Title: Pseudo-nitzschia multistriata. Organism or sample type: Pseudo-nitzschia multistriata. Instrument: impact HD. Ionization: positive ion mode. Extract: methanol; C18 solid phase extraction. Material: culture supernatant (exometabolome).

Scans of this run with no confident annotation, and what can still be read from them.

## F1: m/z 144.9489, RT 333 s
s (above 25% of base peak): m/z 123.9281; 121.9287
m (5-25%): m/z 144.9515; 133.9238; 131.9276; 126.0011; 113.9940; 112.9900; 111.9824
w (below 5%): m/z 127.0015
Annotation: Likely inorganic or metal-containing ion. Confidence 0.80.

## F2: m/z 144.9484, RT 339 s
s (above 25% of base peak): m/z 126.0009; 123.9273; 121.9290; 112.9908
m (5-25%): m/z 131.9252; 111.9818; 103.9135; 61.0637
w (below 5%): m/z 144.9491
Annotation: Likely inorganic or metal-containing ion. Confidence 0.80.

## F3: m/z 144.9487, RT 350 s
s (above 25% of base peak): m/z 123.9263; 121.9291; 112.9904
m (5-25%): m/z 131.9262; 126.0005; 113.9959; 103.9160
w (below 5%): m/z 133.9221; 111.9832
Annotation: Likely inorganic or metal-containing ion. Confidence 0.80.

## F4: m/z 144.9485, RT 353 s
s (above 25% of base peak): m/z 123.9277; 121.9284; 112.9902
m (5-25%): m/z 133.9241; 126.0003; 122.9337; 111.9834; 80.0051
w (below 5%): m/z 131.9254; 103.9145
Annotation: Likely inorganic or metal-containing ion. Confidence 0.80.

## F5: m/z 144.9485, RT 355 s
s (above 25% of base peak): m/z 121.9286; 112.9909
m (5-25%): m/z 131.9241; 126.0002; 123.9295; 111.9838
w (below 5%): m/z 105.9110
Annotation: Likely inorganic or metal-containing ion. Confidence 0.80.

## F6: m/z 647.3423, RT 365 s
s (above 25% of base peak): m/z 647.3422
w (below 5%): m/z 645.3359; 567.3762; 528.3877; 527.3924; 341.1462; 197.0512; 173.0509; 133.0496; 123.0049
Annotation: Losses from the precursor: HPO3 to 567.3762. Low-mass fragments fit 133.0496 C5H9O4+.

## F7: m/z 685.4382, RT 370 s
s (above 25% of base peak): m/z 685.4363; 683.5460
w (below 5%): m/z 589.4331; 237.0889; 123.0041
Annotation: Best ion formula, uncertain: C42H63NaO4P+. Another ion of the same compound would help confirm this. Some main peaks are unassigned, so the spectrum may be mixed.

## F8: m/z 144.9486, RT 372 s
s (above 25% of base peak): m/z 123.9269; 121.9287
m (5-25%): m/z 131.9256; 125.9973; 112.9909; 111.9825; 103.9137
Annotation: Likely inorganic or metal-containing ion. Confidence 0.80.

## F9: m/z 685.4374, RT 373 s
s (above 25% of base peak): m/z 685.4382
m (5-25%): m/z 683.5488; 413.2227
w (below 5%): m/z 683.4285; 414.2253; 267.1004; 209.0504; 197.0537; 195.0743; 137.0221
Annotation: The ion is C42H63NaO4P+. Another ion of the same compound would help confirm this.

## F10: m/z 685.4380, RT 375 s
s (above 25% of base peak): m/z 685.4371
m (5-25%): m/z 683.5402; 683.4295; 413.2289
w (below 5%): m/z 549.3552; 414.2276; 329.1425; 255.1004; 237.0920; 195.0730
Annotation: Best ion formula, uncertain: C42H63NaO4P+. Another ion of the same compound would help confirm this.

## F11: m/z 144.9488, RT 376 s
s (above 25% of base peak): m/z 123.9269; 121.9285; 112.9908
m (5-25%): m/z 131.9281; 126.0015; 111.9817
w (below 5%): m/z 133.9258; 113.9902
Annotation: Likely inorganic or metal-containing ion. Confidence 0.80.

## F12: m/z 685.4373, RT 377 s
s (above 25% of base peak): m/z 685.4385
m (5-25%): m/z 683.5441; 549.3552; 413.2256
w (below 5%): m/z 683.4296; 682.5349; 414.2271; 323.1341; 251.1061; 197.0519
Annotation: Best ion formula, uncertain: C42H63NaO4P+. Another ion of the same compound would help confirm this.

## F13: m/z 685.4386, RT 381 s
s (above 25% of base peak): m/z 685.4375 [C42H63NaO4P+ precursor]; 413.2246 [C25H34O3P+]
m (5-25%): m/z 550.3585; 549.3557; 414.2253
w (below 5%): m/z 683.4306; 415.2329; 369.1798; 255.1006; 123.0041
Annotation: Likely Tris(2,4-di-tert-butylphenyl)phosphate, CC(C)(C)c1ccc(OP(=O)(Oc2ccc(C(C)(C)C)cc2C(C)(C)C)Oc2ccc(C(C)(C)C)cc2C(C)(C)C)c(C(C)(C)C)c1 (C42H63O4P, [M+Na]+). Likely class: Organic phosphoric acids and derivatives. Another ion of the same compound would help confirm this. Confidence 0.72.

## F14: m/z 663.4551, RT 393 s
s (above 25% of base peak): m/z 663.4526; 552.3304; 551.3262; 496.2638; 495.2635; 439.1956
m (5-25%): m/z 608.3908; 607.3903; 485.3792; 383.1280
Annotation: Likely Tris(2,4-di-tert-butylphenyl)phosphate, CC(C)(C)c1ccc(OP(=O)(Oc2ccc(C(C)(C)C)cc2C(C)(C)C)Oc2ccc(C(C)(C)C)cc2C(C)(C)C)c(C(C)(C)C)c1 (C42H63O4P, [M+H]+).

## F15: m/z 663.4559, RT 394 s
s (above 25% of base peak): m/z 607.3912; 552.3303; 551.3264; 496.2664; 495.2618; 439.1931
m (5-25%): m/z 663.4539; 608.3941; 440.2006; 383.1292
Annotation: The ion is C42H64O4P+. This scan alone may not settle the call.

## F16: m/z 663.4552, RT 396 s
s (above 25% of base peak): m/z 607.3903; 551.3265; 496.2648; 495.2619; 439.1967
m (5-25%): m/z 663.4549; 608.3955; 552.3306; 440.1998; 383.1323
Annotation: The ion is C42H64O4P+. This scan alone may not settle the call.

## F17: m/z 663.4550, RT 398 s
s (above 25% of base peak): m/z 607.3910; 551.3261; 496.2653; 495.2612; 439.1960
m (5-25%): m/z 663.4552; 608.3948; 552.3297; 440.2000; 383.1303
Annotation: The ion is C42H64O4P+. This scan alone may not settle the call.

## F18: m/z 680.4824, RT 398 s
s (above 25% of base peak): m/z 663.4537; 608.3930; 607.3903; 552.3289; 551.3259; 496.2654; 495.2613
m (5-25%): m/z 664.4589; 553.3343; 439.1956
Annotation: Best ion formula, uncertain: C42H67NO4P+.

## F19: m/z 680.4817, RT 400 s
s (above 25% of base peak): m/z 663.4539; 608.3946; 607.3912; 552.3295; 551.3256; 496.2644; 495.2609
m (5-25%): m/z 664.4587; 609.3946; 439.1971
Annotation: Best ion formula, uncertain: C42H67NO4P+. Another ion of the same compound would help confirm this.

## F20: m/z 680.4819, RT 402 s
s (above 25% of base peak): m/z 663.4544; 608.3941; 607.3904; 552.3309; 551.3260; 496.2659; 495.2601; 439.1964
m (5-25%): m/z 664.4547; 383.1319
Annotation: Best ion formula, uncertain: C42H67NO4P+.

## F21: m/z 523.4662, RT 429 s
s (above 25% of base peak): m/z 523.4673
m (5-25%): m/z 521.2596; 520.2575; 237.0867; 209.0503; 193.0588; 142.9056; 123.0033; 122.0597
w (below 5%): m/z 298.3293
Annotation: Low-mass fragments fit 122.0597 C7H8NO+.

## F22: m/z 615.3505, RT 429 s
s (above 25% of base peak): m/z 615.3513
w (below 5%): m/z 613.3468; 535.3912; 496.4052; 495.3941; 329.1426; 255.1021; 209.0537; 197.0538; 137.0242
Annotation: Losses from the precursor: SO3 to 535.3912.

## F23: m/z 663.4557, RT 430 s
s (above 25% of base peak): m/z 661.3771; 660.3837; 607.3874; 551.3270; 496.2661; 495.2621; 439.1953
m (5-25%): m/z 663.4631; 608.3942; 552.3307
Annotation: The ion is C42H64O4P+. This scan alone may not settle the call.

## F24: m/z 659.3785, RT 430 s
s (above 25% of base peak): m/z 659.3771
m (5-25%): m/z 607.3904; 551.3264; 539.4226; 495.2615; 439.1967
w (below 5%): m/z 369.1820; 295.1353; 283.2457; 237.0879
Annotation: Not annotated.

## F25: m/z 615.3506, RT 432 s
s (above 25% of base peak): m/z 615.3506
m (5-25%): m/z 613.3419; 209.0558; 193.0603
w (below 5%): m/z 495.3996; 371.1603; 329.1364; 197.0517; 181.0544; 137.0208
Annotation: Unknown.

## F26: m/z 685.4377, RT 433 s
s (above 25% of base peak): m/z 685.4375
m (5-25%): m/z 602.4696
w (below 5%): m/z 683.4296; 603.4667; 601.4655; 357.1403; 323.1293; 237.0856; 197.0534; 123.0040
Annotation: The ion is C42H63NaO4P+. Another ion of the same compound would help confirm this.

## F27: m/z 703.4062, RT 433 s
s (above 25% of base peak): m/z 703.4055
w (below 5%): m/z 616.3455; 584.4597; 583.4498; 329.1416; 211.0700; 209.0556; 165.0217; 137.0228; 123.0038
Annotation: Not annotated.

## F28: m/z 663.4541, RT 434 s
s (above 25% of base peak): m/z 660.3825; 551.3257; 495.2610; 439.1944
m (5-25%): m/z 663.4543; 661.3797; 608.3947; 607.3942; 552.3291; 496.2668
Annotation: The ion is C42H64O4P+. This scan alone may not settle the call.

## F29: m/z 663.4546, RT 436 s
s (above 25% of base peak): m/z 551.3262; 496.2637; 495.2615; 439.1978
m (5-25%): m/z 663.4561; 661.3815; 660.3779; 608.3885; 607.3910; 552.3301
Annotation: The ion is C42H64O4P+. This scan alone may not settle the call.

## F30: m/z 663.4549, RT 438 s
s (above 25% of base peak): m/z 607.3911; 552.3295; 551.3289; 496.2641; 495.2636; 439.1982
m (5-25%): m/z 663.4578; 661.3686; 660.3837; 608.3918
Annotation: The ion is C42H64O4P+. This scan alone may not settle the call.

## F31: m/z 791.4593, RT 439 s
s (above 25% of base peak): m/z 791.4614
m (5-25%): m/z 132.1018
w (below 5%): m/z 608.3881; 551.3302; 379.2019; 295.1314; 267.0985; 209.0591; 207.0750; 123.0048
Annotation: Low-mass fragments fit 132.1018 C6H14NO2+.

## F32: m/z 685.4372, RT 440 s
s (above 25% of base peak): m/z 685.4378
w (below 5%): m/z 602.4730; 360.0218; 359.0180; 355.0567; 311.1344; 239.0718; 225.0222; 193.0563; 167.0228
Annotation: The ion is C42H63NaO4P+. Another ion of the same compound would help confirm this.

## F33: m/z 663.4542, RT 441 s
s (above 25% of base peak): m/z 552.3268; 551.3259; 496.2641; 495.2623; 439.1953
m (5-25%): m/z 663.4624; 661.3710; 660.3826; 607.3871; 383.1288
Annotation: The ion is C42H64O4P+. This scan alone may not settle the call.

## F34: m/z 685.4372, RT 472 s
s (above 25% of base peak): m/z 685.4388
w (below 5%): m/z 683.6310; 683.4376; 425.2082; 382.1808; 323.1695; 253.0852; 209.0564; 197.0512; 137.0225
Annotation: The ion is C42H63NaO4P+. Another ion of the same compound would help confirm this.
